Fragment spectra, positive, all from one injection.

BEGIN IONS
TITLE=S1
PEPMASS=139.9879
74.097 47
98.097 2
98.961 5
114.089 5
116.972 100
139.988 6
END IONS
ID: Likely inorganic or metal-containing ion. A better scan would help confirm this. Elutes at 11.3 min.

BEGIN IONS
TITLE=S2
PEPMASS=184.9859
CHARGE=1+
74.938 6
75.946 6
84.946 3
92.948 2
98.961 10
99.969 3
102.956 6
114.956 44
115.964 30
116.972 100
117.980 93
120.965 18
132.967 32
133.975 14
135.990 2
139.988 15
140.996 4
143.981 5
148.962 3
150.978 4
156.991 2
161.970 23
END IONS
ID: Likely inorganic or metal-containing ion. Elutes at 13.7 min.

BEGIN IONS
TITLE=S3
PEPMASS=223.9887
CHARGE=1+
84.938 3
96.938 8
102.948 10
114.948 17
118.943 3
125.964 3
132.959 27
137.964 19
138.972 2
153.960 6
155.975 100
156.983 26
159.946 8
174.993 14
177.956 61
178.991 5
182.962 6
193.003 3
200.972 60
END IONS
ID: Likely inorganic or metal-containing ion. Elutes at 11.5 min.

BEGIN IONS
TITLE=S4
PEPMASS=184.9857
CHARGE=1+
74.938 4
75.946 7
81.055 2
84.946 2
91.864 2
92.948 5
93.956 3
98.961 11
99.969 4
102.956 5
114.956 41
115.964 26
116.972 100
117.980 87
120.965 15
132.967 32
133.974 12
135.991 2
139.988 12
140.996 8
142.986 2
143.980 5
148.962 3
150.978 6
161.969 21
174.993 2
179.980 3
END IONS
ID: Likely inorganic or metal-containing ion. Elutes at 14.5 min.

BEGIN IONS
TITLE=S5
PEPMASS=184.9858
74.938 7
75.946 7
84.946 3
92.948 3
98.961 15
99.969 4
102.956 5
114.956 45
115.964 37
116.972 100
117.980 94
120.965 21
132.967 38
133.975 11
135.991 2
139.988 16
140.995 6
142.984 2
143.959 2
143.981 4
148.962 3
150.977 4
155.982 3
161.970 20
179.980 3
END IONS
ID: Likely inorganic or metal-containing ion. Elutes at 13.2 min.

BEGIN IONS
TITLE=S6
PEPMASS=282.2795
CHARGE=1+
70.073 4
71.086 21 C5H11+
79.054 12 C6H7+
81.070 34 C6H9+
83.086 51 C6H11+
85.101 9 C6H13+
86.060 14 C4H8NO+
93.070 13 C7H9+
95.086 30 C7H11+
96.088 4
97.065 17 C6H9O+
97.101 50 C7H13+
98.105 6
100.076 15 C5H10NO+
107.086 17 C8H11+
109.102 20 C8H13+
111.081 14 C7H11O+
111.117 24 C8H15+
114.091 17 C6H12NO+
119.086 5 C9H11+
121.101 30
123.117 10
125.096 7 C8H13O+
125.133 6 C9H17+
128.107 8 C7H14NO+
135.117 26
139.112 8 C9H15O+
142.123 4 C8H16NO+
149.133 16 C11H17+
151.149 5 C11H19+
156.138 8 C9H18NO+
163.148 9
194.774 5
247.242 35 C18H31+
265.253 30 C18H33O+
282.279 100 C18H36NO+ (precursor)
END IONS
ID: A weak lead: FA 18:1 amide, C18H35NO, [M+H]+. Elutes at 11.9 min.

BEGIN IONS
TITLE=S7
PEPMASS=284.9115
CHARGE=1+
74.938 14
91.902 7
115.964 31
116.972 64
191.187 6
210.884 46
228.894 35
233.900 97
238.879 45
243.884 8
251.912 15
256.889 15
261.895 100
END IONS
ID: Likely inorganic or metal-containing ion. Elutes at 13.7 min.

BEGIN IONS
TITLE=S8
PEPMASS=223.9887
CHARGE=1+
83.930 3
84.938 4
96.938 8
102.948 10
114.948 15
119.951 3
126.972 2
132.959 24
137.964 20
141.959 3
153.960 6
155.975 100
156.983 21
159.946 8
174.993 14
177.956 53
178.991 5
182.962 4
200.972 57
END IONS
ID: Likely inorganic or metal-containing ion. Elutes at 12.0 min.

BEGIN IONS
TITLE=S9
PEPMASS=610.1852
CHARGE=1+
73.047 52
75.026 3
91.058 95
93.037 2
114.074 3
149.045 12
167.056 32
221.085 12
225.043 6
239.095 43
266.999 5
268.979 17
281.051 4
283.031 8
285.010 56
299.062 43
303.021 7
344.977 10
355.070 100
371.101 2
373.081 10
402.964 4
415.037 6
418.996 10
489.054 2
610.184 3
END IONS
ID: Likely siloxane background ion. Elutes at 14.7 min.

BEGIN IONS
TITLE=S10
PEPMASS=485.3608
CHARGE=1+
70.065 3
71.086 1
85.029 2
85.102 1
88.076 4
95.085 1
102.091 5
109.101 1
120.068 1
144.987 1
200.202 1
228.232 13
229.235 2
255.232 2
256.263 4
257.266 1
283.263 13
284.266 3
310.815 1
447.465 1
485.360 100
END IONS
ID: Low-mass fragments fit 109.101 C8H13+, 102.091 C5H12NO+, 95.085 C7H11+, 88.076 C4H10NO+, 85.102 C6H13+, 85.029 C4H5O2+, 71.086 C5H11+, 70.065 C4H8N+. Commonly read as 70.065 (proline immonium), though other structures fit. Elutes at 12.0 min.

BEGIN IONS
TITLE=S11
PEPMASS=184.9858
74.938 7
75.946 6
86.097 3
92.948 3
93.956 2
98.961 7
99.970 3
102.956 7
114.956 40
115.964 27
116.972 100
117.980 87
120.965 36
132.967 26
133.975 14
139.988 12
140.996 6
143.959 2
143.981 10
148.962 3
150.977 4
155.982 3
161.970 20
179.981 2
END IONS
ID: Likely inorganic or metal-containing ion. Elutes at 12.0 min.

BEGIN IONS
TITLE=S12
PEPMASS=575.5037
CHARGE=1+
71.083 6
71.086 36 C5H11+
79.054 17 C6H7+
81.070 98 C6H9+
83.086 20 C6H11+
85.101 9 C6H13+
91.054 9 C7H7+
93.070 32 C7H9+
95.086 100 C7H11+
97.101 15 C7H13+
105.070 12 C8H9+
107.086 17 C8H11+
109.101 56 C8H13+
119.085 7 C9H11+
121.101 15
123.117 14
133.101 12
135.118 10
149.132 10 C11H17+
169.086 7 C9H13O3+
177.165 7 C13H21+
223.774 7
239.239 10
263.237 15 C18H31O+
313.273 13 C19H37O3+
319.225 12
477.095 7
END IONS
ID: Ion formula probably C37H67O4+. A better scan would help confirm this. Elutes at 13.3 min.

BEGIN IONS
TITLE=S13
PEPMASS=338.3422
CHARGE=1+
71.086 33 C5H11+
72.081 8 C4H10N+
79.055 8 C6H7+
81.070 43 C6H9+
83.086 84 C6H11+
85.101 16 C6H13+
86.060 12 C4H8NO+
93.070 19 C7H9+
95.086 45 C7H11+
97.065 22 C6H9O+
97.101 60 C7H13+
100.076 21 C5H10NO+
107.086 20 C8H11+
109.101 27 C8H13+
111.080 18 C7H11O+
111.117 26 C8H15+
114.092 20 C6H12NO+
121.101 27
123.117 13
125.096 12 C8H13O+
125.133 7 C9H17+
128.107 12 C7H14NO+
135.117 30
137.133 8 C10H17+
139.112 9 C9H15O+
142.123 10 C8H16NO+
149.132 20 C11H17+
156.138 5 C9H18NO+
163.148 9 C12H19+
170.154 5 C10H20NO+
177.164 6 C13H21+
191.179 5
198.185 5 C12H24NO+
303.305 27 C22H39+
321.315 41 C22H41O+
338.342 100 C22H44NO+ (precursor)
END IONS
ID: Likely formula C22H43NO ([M+H]+, ion C22H44NO+). Class: Fatty Acyls. Elutes at 12.2 min.

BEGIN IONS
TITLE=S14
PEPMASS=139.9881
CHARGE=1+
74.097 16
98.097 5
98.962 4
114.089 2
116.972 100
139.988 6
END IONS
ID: Likely inorganic or metal-containing ion. A better scan would help confirm this. Elutes at 12.9 min.

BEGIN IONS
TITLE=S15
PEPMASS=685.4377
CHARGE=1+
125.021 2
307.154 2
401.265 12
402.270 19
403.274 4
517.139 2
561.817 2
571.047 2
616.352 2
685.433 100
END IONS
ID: Ion formula probably C42H63NaO4P+. This ion alone may not settle the call. Elutes at 15.0 min.

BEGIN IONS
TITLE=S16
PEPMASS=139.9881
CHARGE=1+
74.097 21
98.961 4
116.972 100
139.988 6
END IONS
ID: Likely inorganic or metal-containing ion. A better scan would help confirm this. Elutes at 12.1 min.

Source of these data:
Listed for the study as a whole: Homo sapiens, Solanum lycopersicum
Mass spectrometer: Q Exactive
Preparation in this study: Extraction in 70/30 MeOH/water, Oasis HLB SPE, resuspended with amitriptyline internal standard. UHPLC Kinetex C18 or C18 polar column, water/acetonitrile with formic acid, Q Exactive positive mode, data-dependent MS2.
Study design: Benchmark dataset of mixtures of four extracts (human serum reference material, two human fecal samples, tomato seedling) combined at defined ratios. Runs were acquired on a Q Exactive under three chromatographic conditions to test ordination methods on gradients of sample proportions.
Method: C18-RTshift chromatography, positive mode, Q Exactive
Material: mixture of extracts
Group: mixture percent fecal 1_fecal 2_tomato_serum: 40_20_20_20
Extract: 70/30 methanol/water, SPE
Study: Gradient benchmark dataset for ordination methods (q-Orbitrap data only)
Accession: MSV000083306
